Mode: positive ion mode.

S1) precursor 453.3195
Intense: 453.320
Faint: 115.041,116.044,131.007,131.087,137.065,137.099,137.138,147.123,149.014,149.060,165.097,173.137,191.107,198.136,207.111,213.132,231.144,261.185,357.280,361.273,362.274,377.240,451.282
The ion is C24H46NaO6+. A better scan would help confirm this. tR 415 s.

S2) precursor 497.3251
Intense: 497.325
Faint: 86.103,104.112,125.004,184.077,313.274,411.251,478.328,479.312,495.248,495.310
Ion formula probably C29H46NaO5+. A better scan would help confirm this. tR 415 s.

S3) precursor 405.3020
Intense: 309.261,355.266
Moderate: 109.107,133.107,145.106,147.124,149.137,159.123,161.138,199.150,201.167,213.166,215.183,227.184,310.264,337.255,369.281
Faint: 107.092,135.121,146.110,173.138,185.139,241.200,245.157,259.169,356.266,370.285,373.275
The ion is C25H41O4+. A better scan would help confirm this. tR 404 s.

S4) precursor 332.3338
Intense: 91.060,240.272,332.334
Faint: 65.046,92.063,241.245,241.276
[M]+ of C23H42N; probably Benzyl-dimethyl-tetradecylammonium, CCCCCCCCCCCCCC[N+](C)(C)Cc1ccccc1 or a near isomer. Likely class: Benzene and substituted derivatives. A better scan would help confirm this. Estimated probability 0.82. tR 423 s.
Peak assignments: m/z 240.272 C16H34N+ loss of C7H8; m/z 332.334 C23H42N+ precursor
Possible structures for C23H42N [M]+ (probability): 0.82 Benzyl-dimethyl-tetradecylammonium, CCCCCCCCCCCCCC[N+](C)(C)Cc1ccccc1; 0.18 something else

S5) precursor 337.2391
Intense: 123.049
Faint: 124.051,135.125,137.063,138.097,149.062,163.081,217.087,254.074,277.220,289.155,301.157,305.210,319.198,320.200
Ion formula probably C20H33O4+. Some main peaks are unassigned, so the spectrum may be mixed. tR 414 s.

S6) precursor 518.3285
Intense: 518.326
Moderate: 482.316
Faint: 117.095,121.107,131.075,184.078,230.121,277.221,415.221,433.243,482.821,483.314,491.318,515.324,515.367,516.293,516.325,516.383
Ion formula probably C26H49NO7P+. tR 424 s.

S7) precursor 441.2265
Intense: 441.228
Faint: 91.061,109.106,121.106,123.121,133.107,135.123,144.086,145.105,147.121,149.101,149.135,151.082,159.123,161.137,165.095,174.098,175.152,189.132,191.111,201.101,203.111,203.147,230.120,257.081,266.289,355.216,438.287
The ion is C24H34NaO6+. A better scan would help confirm this. tR 418 s.

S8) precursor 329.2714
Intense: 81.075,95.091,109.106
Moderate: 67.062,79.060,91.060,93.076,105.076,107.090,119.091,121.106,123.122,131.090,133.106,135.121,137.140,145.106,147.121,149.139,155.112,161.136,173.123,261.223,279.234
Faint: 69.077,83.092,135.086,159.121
The ion is C19H37O4+. Some main peaks are unassigned, so the spectrum may be mixed. tR 395 s.

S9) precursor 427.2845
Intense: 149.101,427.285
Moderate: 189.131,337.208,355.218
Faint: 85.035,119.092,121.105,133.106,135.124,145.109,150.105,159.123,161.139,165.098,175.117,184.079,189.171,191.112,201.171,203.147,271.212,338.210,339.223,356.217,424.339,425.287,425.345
Ion formula probably C25H40NaO4+. Another ion of the same compound would help confirm this. Some main peaks are unassigned, so the spectrum may be mixed. tR 406 s.

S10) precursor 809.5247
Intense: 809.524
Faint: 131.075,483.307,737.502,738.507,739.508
Ion formula probably C39H78NaO15+. Another ion of the same compound would help confirm this. tR 397 s.

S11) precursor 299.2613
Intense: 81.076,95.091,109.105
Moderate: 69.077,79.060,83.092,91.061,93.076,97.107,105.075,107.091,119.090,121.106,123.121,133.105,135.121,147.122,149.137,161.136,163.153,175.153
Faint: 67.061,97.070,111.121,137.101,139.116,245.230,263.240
Ion formula probably C18H35O3+. A better scan would help confirm this. Some main peaks are unassigned, so the spectrum may be mixed. tR 408 s.

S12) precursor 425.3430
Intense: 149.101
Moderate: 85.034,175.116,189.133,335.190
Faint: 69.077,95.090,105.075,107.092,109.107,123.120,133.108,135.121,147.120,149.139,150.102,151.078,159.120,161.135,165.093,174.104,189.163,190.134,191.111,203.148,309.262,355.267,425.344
Ion formula probably C29H45O2+. Some main peaks are unassigned, so the spectrum may be mixed. tR 404 s.

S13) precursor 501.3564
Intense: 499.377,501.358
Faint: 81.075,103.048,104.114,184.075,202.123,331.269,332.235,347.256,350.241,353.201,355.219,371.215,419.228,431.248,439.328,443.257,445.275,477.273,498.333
The ion is C29H50NaO5+. Another ion of the same compound would help confirm this. tR 412 s.

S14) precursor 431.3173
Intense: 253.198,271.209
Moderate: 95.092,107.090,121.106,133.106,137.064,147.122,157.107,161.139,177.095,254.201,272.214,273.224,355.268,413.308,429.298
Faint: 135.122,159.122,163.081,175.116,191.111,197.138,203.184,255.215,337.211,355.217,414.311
Ion formula probably C27H43O4+. A better scan would help confirm this. tR 417 s.

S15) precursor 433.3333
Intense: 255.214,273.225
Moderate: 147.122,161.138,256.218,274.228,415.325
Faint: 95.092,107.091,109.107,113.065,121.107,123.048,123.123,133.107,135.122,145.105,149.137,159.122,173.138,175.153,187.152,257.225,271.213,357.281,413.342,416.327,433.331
Tentatively Barbourgenin, CC1C2C(CC3C4CCC5CC(O)CCC5(C)C4CCC32C)OC12CCC(CO)CO2 or a related isomer (C27H44O4, [M+H]+). Estimated probability 0.50. tR 430 s.
Peak assignments: m/z 255.214 C19H27+ loss of C8H18O4; m/z 273.225 C19H29O+ loss of C8H16O3; m/z 357.281 C24H37O2+ loss of C3H8O2; m/z 415.325 C27H43O3+ loss of H2O; m/z 433.331 C27H45O4+ precursor

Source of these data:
Sample origin: Mus musculus
Mass spectrometer: impact
Preparation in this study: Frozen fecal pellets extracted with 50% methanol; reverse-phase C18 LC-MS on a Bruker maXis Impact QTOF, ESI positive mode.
Material: feces
Infection phase: post
Treatment: uninfected control
Method: LC-MS C18 positive ESI, maXis Impact
Health: healthy
Latitude and longitude as deposited: 32.84 N, 117.26 W
Time: day 90 post-infection
Extract: 50% methanol
Keywords: Chagas, fecal, Trypanosoma cruzi
